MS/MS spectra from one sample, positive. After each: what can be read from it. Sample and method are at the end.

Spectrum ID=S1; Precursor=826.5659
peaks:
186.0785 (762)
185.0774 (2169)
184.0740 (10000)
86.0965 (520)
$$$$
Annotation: Ion formula probably C45H81NO10P+. Likely class: Glycerophospholipids. The spectrum may be mixed. tR 697 s. Energy setting: 27.5.
Fragment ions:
86.0965 = C5H12N+
184.0740 = C5H15NO4P+
Ranked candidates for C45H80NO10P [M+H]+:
CCCCCCCCCCCCCCCCC(=O)OCC(COP(=O)([O-])OCC[N+](C)(C)C)OC(=O)CCCC=CCC1C=CC(=O)C1C=CC(O)CCCCC: 0.13
CCCCCCCCCCCCCCCCC(=O)OC(COC(=O)CCCC=CCC1C=CC(=O)C1C=CC(O)CCCCC)COP(=O)([O-])OCC[N+](C)(C)C: 0.07
not listed: 0.80

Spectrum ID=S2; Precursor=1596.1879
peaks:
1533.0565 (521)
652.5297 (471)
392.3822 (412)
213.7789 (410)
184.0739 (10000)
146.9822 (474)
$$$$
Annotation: Ion formula probably C90H169N2O16P2+. tR 707 s. Energy setting: 27.5.
Fragment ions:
184.0739 = C5H15NO4P+

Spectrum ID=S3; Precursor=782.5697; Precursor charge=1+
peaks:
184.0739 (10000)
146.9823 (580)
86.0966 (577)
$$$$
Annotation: Ion formula probably C42H82NNaO8P+. tR 711 s. Energy setting: 27.5.
Fragment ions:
86.0966 = C5H12N+
146.9823 = C2H5NaO4P+

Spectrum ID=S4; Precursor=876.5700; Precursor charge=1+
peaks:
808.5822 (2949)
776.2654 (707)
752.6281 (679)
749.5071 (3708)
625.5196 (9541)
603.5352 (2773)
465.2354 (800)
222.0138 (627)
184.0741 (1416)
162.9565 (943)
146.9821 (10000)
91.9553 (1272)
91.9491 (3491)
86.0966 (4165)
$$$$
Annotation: Low-mass fragments fit 86.0966 C5H12N+. tR 717 s. Energy setting: 27.5.

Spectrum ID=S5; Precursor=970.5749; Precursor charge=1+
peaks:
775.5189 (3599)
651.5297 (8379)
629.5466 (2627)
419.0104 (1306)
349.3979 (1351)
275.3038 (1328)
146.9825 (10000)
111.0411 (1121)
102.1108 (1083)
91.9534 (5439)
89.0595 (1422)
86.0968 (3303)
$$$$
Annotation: Low-mass fragments fit 89.0595 C4H9O2+, 86.0968 C5H12N+. tR 721 s. Energy setting: 27.5.

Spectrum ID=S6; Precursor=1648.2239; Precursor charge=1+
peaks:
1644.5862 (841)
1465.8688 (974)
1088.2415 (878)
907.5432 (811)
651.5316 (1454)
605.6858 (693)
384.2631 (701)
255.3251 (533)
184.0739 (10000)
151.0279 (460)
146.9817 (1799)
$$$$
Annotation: Ion formula probably C94H173N2O16P2+. tR 726 s. Energy setting: 27.5.
Fragment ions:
151.0279 = C3H8N2O3P+
184.0739 = C5H15NO4P+

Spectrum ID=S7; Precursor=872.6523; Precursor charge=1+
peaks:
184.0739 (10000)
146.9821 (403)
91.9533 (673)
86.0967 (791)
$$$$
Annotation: Probably PC O-44:8, C52H90NO7P, as [M+H]+. This scan alone may not settle the call. tR 727 s. Energy setting: 27.5.
Fragment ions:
86.0967 = C5H12N+
184.0739 = C5H15NO4P+

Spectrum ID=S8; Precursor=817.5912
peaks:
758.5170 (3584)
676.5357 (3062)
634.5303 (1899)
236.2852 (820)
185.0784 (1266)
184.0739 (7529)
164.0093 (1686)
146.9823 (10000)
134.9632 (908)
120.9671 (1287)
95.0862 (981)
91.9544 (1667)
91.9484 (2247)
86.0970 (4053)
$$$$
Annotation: A weak lead: PC O-38:5, C46H84NO7P, [M+Na]+. The selected precursor is its M+1 isotope peak. tR 729 s. Energy setting: 27.5.

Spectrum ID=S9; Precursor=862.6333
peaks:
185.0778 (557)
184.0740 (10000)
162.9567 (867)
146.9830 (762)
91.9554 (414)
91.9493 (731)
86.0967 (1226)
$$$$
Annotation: C50H89NO8P+; most likely C50H88NO8P as [M+H]+. No structure assigned. This scan alone may not settle the call. The spectrum may be mixed. tR 730 s. Energy setting: 27.5.
Fragment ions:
86.0967 = C5H12N+
184.0740 = C5H15NO4P+

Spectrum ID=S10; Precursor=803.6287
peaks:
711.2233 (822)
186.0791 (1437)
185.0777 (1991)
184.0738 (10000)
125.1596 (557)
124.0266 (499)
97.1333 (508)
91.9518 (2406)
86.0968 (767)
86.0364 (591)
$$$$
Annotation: A weak lead: PC 36:2, C44H84NO8P, [M+NH4]+. This ion alone may not settle the call. tR 733 s. Energy setting: 27.5.
Fragment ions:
86.0968 = C5H12N+
184.0738 = C5H15NO4P+

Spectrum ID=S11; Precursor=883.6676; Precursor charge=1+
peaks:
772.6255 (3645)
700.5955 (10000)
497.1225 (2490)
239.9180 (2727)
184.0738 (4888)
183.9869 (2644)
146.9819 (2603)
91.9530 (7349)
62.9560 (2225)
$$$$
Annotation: Ion formula probably C51H93N2NaO6P+. This ion alone may not settle the call. tR 733 s. Energy setting: 27.5.

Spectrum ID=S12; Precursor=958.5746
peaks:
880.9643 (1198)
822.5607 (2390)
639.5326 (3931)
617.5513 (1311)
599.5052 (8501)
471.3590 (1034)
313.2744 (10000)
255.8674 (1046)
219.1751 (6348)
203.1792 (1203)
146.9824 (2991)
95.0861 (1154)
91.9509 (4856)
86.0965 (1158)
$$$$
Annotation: Low-mass fragments fit 95.0861 C7H11+, 86.0965 C5H12N+. The spectrum may be mixed. tR 746 s. Energy setting: 27.5.

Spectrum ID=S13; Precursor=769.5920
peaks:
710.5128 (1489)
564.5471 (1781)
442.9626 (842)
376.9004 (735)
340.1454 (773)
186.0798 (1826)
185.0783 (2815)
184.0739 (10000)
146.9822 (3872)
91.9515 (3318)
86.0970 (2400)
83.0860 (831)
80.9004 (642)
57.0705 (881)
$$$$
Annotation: Ion formula probably C43H82N2O7P+. This ion alone may not settle the call. tR 755 s. Energy setting: 27.5.
Fragment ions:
57.0705 = C4H9+
83.0860 = C6H11+
86.0970 = C5H12N+
184.0739 = C5H15NO4P+
710.5128 = C40H73NO7P+

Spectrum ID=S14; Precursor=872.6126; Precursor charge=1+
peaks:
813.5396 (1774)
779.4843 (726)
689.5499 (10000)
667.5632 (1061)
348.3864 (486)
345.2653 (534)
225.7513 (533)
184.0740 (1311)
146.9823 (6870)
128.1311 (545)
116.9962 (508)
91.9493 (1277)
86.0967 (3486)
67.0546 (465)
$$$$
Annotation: Ion formula probably C49H88NNaO8P+. tR 773 s. Energy setting: 27.5.
Fragment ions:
67.0546 = C5H7+
86.0967 = C5H12N+
146.9823 = C2H5NaO4P+
345.2653 = C19H37O5+
813.5396 = C46H79NaO8P+

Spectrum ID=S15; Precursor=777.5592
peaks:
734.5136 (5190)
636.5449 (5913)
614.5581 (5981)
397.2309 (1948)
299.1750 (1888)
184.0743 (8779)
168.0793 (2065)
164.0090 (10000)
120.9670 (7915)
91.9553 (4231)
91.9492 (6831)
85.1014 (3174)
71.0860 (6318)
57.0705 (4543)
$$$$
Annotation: Losses from the precursor: C2H8NO4P to 636.5449. Low-mass fragments fit 85.1014 C6H13+, 71.0860 C5H11+, 57.0705 C4H9+. tR 773 s. Energy setting: 27.5.

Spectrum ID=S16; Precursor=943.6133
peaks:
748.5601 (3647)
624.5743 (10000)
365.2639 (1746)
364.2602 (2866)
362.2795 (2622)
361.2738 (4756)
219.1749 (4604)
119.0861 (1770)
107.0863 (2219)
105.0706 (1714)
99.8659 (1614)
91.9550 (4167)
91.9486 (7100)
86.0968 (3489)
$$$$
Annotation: Low-mass fragments fit 119.0861 C9H11+, 107.0863 C8H11+, 105.0706 C8H9+, 86.0968 C5H12N+. The spectrum may be mixed. tR 809 s. Energy setting: 27.5.

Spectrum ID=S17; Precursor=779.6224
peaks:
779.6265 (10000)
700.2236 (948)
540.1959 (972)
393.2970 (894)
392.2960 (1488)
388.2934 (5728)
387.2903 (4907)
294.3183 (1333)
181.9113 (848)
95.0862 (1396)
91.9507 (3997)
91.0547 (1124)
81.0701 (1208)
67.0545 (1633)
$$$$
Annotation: Low-mass fragments fit 95.0862 C7H11+, 91.0547 C7H7+, 81.0701 C6H9+, 67.0545 C5H7+. The spectrum may be mixed. tR 809 s. Energy setting: 27.5.

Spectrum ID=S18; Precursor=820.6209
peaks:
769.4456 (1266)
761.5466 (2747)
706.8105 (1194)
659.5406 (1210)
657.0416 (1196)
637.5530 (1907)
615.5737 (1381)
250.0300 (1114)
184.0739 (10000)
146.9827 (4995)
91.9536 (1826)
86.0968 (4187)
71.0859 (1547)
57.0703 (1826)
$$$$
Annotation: C48H87NO7P+; most likely C48H86NO7P as [M+H]+. No structure assigned. Likely class: Glycerophospholipids. This scan alone may not settle the call. tR 811 s. Energy setting: 27.5.
Fragment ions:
57.0703 = C4H9+
71.0859 = C5H11+
86.0968 = C5H12N+
184.0739 = C5H15NO4P+
615.5737 = C41H75O3+
761.5466 = C45H78O7P+

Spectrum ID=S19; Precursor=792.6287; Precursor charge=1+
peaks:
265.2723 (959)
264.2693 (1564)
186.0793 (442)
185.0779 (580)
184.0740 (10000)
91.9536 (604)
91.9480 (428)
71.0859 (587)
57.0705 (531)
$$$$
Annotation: Ion formula probably C47H87NO6P+. This ion alone may not settle the call. tR 811 s. Energy setting: 27.5.
Fragment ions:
57.0705 = C4H9+
71.0859 = C5H11+
184.0740 = C5H15NO4P+
264.2693 = C18H34N+

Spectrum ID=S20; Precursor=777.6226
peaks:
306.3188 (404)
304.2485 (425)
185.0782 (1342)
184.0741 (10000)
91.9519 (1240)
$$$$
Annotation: Probably PC 35:0, C43H86NO8P, as [M+H]+. The selected precursor is its M+1 isotope peak. tR 811 s. Energy setting: 27.5.

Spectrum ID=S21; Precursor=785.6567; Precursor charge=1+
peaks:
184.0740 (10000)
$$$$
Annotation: Probably SM 40:2;O2, C45H89N2O6P, as [M+H]+. tR 817 s. Energy setting: 27.5.
Fragment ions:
184.0740 = C5H15NO4P+

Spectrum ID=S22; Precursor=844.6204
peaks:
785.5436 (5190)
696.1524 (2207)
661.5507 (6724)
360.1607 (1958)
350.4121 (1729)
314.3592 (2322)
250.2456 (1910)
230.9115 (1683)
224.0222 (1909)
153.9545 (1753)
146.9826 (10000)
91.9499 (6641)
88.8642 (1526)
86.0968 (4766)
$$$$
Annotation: Probably PC O-40:5, C48H88NO7P, as [M+Na]+. This scan alone may not settle the call. tR 818 s. Energy setting: 27.5.
Fragment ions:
86.0968 = C5H12N+
146.9826 = C2H5NaO4P+
153.9545 = CHNO6P+
785.5436 = C45H79NaO7P+

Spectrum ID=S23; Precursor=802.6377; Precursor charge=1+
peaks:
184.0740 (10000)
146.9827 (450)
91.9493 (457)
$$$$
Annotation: C45H89NO8P+; most likely C45H88NO8P as [M+H]+. No structure assigned. This scan alone may not settle the call. tR 819 s. Energy setting: 27.5.
Fragment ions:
184.0740 = C5H15NO4P+

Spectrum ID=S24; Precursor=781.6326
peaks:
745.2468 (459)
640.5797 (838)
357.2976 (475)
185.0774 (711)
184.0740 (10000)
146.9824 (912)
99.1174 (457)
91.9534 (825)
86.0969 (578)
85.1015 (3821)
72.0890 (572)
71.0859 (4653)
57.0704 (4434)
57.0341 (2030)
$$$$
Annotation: Low-mass fragments fit 86.0969 C5H12N+, 85.1015 C6H13+, 71.0859 C5H11+, 57.0704 C4H9+, 57.0341 C3H5O+. The spectrum may be mixed. tR 826 s. Energy setting: 27.5.

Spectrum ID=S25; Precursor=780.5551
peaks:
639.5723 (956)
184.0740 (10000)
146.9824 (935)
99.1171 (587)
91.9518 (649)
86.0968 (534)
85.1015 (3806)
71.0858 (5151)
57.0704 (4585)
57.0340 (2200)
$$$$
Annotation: Ion formula probably C42H80NNaO8P+. This ion alone may not settle the call. The spectrum may be mixed. tR 829 s. Energy setting: 27.5.
Fragment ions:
57.0340 = C3H5O+
57.0704 = C4H9+
71.0858 = C5H11+
85.1015 = C6H13+
86.0968 = C5H12N+
99.1171 = C7H15+
146.9824 = C2H5NaO4P+
639.5723 = C41H76NaO3+

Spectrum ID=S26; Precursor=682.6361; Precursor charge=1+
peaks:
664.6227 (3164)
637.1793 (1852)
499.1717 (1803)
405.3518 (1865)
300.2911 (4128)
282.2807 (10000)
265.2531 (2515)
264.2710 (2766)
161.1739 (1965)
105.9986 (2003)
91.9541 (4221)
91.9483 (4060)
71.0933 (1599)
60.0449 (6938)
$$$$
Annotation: C42H84NO5+; most likely C42H83NO5 as [M+H]+. No structure assigned. This scan alone may not settle the call. tR 842 s. Energy setting: 27.5.
Fragment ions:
60.0449 = C2H6NO+
264.2710 = C18H34N+
265.2531 = C18H33O+
282.2807 = C18H36NO+
300.2911 = C18H38NO2+
664.6227 = C42H82NO4+

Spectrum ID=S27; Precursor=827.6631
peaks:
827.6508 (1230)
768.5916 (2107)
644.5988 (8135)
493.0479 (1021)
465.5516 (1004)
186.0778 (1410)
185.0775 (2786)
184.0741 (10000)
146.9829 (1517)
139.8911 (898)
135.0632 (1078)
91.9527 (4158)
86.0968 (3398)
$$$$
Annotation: Ion formula probably C45H93N2NaO7P+. This ion alone may not settle the call. tR 844 s. Energy setting: 27.5.
Fragment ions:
86.0968 = C5H12N+
146.9829 = C2H5NaO4P+
768.5916 = C42H84NNaO7P+

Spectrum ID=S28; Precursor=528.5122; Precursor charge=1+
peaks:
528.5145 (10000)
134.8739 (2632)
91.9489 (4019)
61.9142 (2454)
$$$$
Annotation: Ion formula probably C34H67NNaO+. This ion alone may not settle the call. tR 857 s. Energy setting: 27.5.

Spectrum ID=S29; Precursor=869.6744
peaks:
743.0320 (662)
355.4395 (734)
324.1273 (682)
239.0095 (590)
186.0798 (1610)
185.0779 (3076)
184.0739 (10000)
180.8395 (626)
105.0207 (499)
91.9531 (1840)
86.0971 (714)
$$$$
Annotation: Ion formula probably C49H94N2O8P+. This ion alone may not settle the call. tR 860 s. Energy setting: 27.5.
Fragment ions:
86.0971 = C5H12N+
184.0739 = C5H15NO4P+

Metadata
Source: Mus musculus
Acquired on: Thermo Q Exactive Orbitrap
Run details: medium: high-fat diet; treatment: dimethyl fumarate; material: blood plasma; chromatography: Reversed phase; Thermo Acclaim C30 (150 x 2.1mm,3um); sample source: Plasma
Dataset: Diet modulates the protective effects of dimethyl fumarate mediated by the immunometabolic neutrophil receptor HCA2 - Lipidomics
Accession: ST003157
